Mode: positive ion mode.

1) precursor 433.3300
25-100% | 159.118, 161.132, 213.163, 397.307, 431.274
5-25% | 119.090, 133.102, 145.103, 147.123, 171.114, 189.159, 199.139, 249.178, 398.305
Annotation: Ion formula C27H45O4+; adduct and structure open. Eluted at 5.9 min.

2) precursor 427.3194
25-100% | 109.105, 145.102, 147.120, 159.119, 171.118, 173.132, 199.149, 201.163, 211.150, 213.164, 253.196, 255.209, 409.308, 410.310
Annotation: Tentatively Methyl-3,7,12-trihydroxycholest-24-ene-26-oate, COC(=O)C(C)=CCCC(C)C1CCC2C3C(O)CC4CC(O)CCC4(C)C3CC(O)C12C or a related isomer (C28H46O5, [M+H-2H2O]+). Likely class: Steroids and steroid derivatives. Confidence 0.62. Eluted at 5.9 min.
Peak formulas, by exact mass: m/z 145.102 C11H13+ | m/z 159.119 C12H15+ | m/z 171.118 C13H15+ | m/z 173.132 C13H17+ | m/z 199.149 C15H19+ | m/z 201.163 C15H21+ | m/z 211.150 C16H19+ | m/z 213.164 C16H21+ | m/z 253.196 C19H25+ | m/z 255.209 C19H27+ | m/z 409.308 C28H41O2+ (H2O lost)
Candidates for C28H46O5 [M+H-2H2O]+, with the chance of each: Methyl-3,7,12-trihydroxycholest-24-ene-26-oate, COC(=O)C(C)=CCCC(C)C1CCC2C3C(O)CC4CC(O)CCC4(C)C3CC(O)C12C: 0.22 | CC(=CCC(C)C1CCC2C3C(O)CC4CC(O)CCC4(C)C3CC(O)C12C)C(C)C(=O)O: 0.15 | CC(C)C(C=CC(C)C1CCC2C3C(O)CC4CC(O)CCC4(C)C3CC(O)C12C)C(=O)O: 0.07 | none of these: 0.56

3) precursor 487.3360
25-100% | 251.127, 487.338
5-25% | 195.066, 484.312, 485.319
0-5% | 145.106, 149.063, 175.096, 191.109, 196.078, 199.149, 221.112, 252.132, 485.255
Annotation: Best ion formula, uncertain: C28H48NaO5+. A better scan would help confirm this. Confidence 0.69. Eluted at 6.0 min.
Peak formulas, by exact mass: m/z 175.096 C8H15O4+ | m/z 191.109 C12H15O2+ | m/z 195.066 C10H11O4+ | m/z 199.149 C15H19+ | m/z 487.338 precursor
Candidates for C28H48O5 [M+Na]+, with the chance of each: 5-Thca, CC(C)CCCC(C)C1CCC2C3C(O)CC4(C(=O)O)CC(O)CCC4(C)C3CC(O)C12C: 0.14 | none of these: 0.86

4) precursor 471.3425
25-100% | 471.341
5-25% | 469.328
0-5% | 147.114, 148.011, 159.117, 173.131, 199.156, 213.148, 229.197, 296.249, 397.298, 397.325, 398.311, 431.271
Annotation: Formula candidates: C25H47N2O6+ 0.20. Eluted at 6.2 min.

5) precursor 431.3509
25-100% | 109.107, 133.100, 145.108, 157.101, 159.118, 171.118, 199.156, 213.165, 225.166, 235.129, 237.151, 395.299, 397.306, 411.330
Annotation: Best ion formula, uncertain: C28H47O3+. Eluted at 6.2 min.

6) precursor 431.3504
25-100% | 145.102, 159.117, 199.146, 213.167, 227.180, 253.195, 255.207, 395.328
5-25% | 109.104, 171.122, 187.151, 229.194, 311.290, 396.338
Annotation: Best ion formula, uncertain: C28H47O3+. A better scan would help confirm this. Confidence 0.73. Eluted at 6.3 min.
Peak formulas, by exact mass: m/z 145.102 C11H13+ | m/z 159.117 C12H15+ | m/z 213.167 C16H21+ | m/z 227.180 C17H23+ | m/z 229.194 C17H25+ | m/z 395.328 C28H43O+ (2 H2O lost)

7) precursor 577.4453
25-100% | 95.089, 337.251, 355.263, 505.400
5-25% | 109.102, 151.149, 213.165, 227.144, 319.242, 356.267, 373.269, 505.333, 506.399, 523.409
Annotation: Ion C35H61O6+, likely [M+H]+ of C35H60O6; structure open. Some main peaks are unassigned, so the spectrum may be mixed. Eluted at 6.5 min.

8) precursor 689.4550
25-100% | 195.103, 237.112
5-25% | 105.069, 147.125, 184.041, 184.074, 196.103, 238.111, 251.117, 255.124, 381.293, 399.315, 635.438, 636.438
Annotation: Fragments with one fitting formula: 147.125 C5H15N4O+. Eluted at 6.8 min.

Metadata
Source given for the study: animalia
MS platform: maXis
Preparation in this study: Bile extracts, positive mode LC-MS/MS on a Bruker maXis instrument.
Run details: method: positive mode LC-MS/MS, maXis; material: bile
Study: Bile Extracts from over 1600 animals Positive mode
